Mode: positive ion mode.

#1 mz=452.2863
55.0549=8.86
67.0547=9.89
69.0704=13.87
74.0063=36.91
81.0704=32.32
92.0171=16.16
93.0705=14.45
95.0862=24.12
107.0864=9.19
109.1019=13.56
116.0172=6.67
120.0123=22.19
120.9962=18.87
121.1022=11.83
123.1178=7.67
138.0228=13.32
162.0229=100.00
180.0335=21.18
Tentatively CC(=O)NC(CS(=O)CC=C(C)CCC=C(C)CCC=C(C)CCC=C(C)C)C(=O)O (C25H41NO4S, [M+H]+). Estimated probability 0.53. RT = 8.0 min.
Peaks: 55.0549 = C4H7+; 67.0547 = C5H7+; 69.0704 = C5H9+; 74.0063 = C2H4NS+; 81.0704 = C6H9+; 92.0171 = C2H6NOS+; 93.0705 = C7H9+; 95.0862 = C7H11+; 107.0864 = C8H11+; 109.1019 = C8H13+; 116.0172 = C4H6NOS+; 120.0123 = C3H6NO2S+; 120.9962 = C3H5O3S+; 121.1022 = C9H13+; 123.1178 = C9H15+; 138.0228 = C3H8NO3S+; 162.0229 = C5H8NO3S+; 180.0335 = C5H10NO4S+
Chance of each structure for C25H41NO4S [M+H]+: CC(=O)NC(CS(=O)CC=C(C)CCC=C(C)CCC=C(C)CCC=C(C)C)C(=O)O, p=0.53; not listed, p=0.47

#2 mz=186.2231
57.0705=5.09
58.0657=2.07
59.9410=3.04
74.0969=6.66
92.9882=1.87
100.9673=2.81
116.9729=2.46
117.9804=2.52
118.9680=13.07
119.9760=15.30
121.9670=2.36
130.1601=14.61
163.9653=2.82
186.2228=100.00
Composition C12H28N+; not identified further. RT = 8.0 min

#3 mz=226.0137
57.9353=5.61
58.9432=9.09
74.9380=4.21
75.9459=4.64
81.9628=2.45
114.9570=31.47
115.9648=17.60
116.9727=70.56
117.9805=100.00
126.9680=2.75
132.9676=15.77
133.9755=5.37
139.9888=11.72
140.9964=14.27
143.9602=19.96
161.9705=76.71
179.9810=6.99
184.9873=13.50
Likely inorganic or metal-containing ion. Estimated probability 0.80. RT = 8.0 min

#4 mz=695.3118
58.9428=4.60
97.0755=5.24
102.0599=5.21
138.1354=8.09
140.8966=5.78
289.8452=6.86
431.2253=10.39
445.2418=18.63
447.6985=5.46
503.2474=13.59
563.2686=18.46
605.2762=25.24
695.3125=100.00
Ion C39H43N4O8+, likely [M+H]+ of C39H42N4O8; structure open. Estimated probability 0.73. RT = 8.0 min.
Peaks: 563.2686 = C34H35N4O4+; 695.3125 = C39H43N4O8+ (precursor)
Chance of each structure for C39H42N4O8 [M+H]+: C=Cc1c(C)c2cc3[nH]c(cc4nc(cc5nc(cc1[nH]2)C(C)=C5CCC(=O)OC1OC(CO)C(O)C1O)C(CCC(=O)O)=C4C)c(C)c3C=C, p=0.30; C=Cc1c(C)c2cc3nc(cc4nc(cc5c(C=C)c(C)c(cc1[nH]2)n5C1OC(CO)C(O)C1O)C(C)=C4CCC(=O)O)C(CCC(=O)O)=C3C (in silico), p=0.04; C=CC1=C(C)c2cc3c(C)c(CCC(=O)O)c(cc4nc(cc5[nH]c(cc1n2)c(C)c5C=C)C(C)=C4CCC(=O)O)n3C1OC(CO)C(O)C1O (in silico), p=0.03; not listed, p=0.63

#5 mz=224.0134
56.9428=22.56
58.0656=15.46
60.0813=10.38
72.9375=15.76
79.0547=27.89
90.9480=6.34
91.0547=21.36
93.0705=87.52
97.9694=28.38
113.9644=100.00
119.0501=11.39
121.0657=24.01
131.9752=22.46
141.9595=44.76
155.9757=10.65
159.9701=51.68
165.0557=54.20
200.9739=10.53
Likely inorganic or metal-containing ion. Estimated probability 0.80. RT = 8.0 min

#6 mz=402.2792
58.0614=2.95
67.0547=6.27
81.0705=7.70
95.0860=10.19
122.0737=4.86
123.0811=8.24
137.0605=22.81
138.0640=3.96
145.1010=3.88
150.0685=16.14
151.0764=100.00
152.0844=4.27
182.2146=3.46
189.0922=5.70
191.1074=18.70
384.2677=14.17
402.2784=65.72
Candidate ion formulas, none certain: C21H41NO4P+ (score 0.53, explains 86%). If right, neutral C21H40NO4P, [M+H]+. Assuming C21H41NO4P+: assigned ions: 384.2677 C21H39NO3P+, 123.0811 C8H11O+, 95.0860 C7H11+, 81.0705 C6H9+, 67.0547 C5H7+. Losses from the precursor: H2O to 384.2677. RT = 8.0 min

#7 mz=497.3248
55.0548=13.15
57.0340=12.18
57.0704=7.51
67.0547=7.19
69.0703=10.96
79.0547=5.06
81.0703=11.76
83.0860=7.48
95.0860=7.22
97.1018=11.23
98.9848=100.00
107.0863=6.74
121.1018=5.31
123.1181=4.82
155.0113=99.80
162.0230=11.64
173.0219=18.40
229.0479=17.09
Probably LPG O-18:1, C24H49O8P, as [M+H]+. This scan alone may not settle the call. Estimated probability 0.81. RT = 8.0 min.
Peaks: 55.0548 = C4H7+; 57.0340 = C3H5O+; 57.0704 = C4H9+; 67.0547 = C5H7+; 69.0703 = C5H9+; 79.0547 = C6H7+; 81.0703 = C6H9+; 83.0860 = C6H11+; 95.0860 = C7H11+; 97.1018 = C7H13+; 98.9848 = H4O4P+; 107.0863 = C8H11+; 121.1018 = C9H13+; 123.1181 = C9H15+; 155.0113 = C3H8O5P+; 173.0219 = C3H10O6P+; 229.0479 = C6H14O7P+

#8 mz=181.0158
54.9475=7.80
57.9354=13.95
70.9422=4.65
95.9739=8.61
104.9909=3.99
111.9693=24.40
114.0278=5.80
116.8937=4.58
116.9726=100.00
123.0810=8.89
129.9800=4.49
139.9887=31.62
Likely inorganic or metal-containing ion. Estimated probability 0.80. RT = 8.0 min

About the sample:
Sample origin: Mus musculus
Acquired on: Q Exactive
Dataset: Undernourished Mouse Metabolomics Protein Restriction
